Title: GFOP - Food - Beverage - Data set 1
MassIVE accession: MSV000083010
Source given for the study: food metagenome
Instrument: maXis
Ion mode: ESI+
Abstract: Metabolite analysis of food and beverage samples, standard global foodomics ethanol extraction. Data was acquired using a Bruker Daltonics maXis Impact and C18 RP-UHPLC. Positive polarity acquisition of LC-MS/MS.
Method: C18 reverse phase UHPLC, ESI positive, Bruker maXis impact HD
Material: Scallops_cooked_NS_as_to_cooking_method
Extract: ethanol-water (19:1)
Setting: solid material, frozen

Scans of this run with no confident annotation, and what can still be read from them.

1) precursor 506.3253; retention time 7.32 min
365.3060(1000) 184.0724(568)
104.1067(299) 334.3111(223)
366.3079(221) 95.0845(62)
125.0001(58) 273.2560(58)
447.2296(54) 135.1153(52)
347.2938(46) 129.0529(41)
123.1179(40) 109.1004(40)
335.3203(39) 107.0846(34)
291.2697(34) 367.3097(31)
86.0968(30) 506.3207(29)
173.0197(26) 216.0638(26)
The ion is C25H49NO7P+. This scan alone may not settle the call.

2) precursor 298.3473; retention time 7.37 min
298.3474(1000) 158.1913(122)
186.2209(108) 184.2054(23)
The ion is C20H44N+. Class: Organonitrogen compounds.
Peak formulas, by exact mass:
- 184.2054 C12H26N+
- 186.2209 C12H28N+
- 298.3474 precursor

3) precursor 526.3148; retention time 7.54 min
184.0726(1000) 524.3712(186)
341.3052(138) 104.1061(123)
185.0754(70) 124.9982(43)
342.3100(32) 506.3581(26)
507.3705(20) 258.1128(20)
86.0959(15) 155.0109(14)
A weak lead: LPS 18:0, C24H48NO9P, [M+H]+.
Peak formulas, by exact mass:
- 104.1061 C5H14NO+
- 184.0726 C5H15NO4P+
- 341.3052 C21H41O3+

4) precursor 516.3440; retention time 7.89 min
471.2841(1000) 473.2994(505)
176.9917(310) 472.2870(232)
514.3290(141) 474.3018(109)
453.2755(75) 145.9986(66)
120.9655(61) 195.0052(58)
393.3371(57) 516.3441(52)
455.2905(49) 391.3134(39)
A weak lead: LPE O-20:1, C25H52NO6P, [M+Na]+.
Peak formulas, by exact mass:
- 176.9917 C3H7NaO5P+
- 471.2841 C23H45NaO6P+ (loss of C2H7N)
- 473.2994 C23H47NaO6P+ (loss of C2H5N)
- 516.3441 precursor

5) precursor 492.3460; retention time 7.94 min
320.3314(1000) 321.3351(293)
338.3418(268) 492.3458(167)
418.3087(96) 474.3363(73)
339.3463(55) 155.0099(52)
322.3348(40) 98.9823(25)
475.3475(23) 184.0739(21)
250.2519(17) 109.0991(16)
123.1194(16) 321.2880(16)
Likely the lipid LPE O-20:2 (C25H50NO6P, [M+H]+).
Peak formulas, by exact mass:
- 155.0099 C3H8O5P+
- 320.3314 C22H42N+
- 338.3418 C22H44NO+
- 492.3458 precursor

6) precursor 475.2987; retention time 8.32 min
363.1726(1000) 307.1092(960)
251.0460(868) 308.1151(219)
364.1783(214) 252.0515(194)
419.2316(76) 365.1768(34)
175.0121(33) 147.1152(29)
C28H44O4P+; most likely C28H43O4P as [M+H]+. No structure assigned. Class: Organic phosphoric acids and derivatives.
Peak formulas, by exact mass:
- 251.0460 C12H12O4P+
- 307.1092 C16H20O4P+
- 419.2316 C24H36O4P+ (loss of C4H8)
Candidates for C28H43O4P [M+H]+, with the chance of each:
- bis(2,4-ditert-butylphenyl) hydrogen phosphate, CC(C)(C)c1ccc(OP(=O)(O)Oc2ccc(C(C)(C)C)cc2C(C)(C)C)c(C(C)(C)C)c1: 0.30
- bis(2,6-ditert-butylphenyl) hydrogen phosphate, CC(C)(C)c1cccc(C(C)(C)C)c1OP(=O)(O)Oc1c(C(C)(C)C)cccc1C(C)(C)C: 0.07
- CC(C)(C)CC(C)(C)c1ccc(OP(=O)(O)Oc2ccc(C(C)(C)CC(C)(C)C)cc2)cc1: 0.04
- bis(3,5-ditert-butylphenyl) hydrogen phosphate, CC(C)(C)c1cc(OP(=O)(O)Oc2cc(C(C)(C)C)cc(C(C)(C)C)c2)cc(C(C)(C)C)c1: 0.03
- other: 0.56

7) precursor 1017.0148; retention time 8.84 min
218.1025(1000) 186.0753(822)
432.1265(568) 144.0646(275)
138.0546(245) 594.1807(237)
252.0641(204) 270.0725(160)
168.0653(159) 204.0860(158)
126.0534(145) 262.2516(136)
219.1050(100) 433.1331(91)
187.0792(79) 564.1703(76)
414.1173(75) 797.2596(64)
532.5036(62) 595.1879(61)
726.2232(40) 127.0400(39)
Fragments with one fitting formula: 168.0653 C8H10NO3+, 144.0646 C6H10NO3+, 138.0546 C7H8NO2+.

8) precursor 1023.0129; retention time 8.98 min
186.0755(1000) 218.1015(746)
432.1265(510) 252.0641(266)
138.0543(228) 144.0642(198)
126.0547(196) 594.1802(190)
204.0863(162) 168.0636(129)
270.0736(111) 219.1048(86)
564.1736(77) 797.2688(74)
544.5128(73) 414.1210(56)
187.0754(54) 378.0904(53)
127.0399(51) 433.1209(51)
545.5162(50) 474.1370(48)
Fragments with one fitting formula: 138.0543 C7H8NO2+, 126.0547 C6H8NO2+.

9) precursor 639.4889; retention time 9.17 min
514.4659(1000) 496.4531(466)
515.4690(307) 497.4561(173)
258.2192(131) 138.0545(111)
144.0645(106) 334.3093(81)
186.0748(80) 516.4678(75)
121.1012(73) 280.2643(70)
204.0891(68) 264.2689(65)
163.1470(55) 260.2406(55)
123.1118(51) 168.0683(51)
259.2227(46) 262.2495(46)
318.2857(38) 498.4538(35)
Fragments with one fitting formula: 163.1470 C12H19+, 144.0645 C6H10NO3+, 138.0545 C7H8NO2+, 121.1012 C9H13+.

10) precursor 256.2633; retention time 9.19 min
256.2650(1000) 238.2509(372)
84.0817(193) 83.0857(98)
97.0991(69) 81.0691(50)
Precursor loses H2O to 238.2509. Fragments with one fitting formula: 83.0857 C6H11+.

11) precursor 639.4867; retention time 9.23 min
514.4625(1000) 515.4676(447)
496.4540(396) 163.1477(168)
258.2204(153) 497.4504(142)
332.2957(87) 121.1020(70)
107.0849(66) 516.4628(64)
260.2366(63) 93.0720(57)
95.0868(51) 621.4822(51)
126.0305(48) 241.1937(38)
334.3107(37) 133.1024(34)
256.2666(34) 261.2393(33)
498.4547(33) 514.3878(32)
Fragments with one fitting formula: 163.1477 C12H19+, 107.0849 C8H11+.

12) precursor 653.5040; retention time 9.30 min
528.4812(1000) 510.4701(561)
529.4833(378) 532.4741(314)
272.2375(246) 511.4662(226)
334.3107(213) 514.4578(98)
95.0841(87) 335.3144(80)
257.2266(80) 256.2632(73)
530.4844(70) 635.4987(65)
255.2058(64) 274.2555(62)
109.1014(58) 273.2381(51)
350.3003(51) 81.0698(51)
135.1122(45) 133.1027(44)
Fragments with one fitting formula: 109.1014 C8H13+, 81.0698 C6H9+.

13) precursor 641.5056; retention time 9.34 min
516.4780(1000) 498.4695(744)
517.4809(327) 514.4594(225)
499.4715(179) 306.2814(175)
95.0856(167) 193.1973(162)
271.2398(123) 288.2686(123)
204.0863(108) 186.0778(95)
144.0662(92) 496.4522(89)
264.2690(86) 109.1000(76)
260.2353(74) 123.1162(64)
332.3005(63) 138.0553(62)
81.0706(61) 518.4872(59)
Fragments with one fitting formula: 123.1162 C9H15+, 95.0856 C7H11+.

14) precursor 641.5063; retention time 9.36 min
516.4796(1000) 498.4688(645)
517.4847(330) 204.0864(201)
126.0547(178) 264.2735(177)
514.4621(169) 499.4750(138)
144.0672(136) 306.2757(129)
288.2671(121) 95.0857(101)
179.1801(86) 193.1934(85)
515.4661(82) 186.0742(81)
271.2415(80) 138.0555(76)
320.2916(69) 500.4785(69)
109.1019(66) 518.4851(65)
Fragments with one fitting formula: 126.0547 C6H8NO2+, 95.0857 C7H11+.

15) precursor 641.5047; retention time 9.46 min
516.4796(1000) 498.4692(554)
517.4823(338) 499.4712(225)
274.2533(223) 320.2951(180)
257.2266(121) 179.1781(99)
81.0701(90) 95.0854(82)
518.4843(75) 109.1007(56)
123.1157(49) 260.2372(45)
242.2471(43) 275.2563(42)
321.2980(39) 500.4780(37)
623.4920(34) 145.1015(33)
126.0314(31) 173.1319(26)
Fragments with one fitting formula: 109.1007 C8H13+, 95.0854 C7H11+, 81.0701 C6H9+.
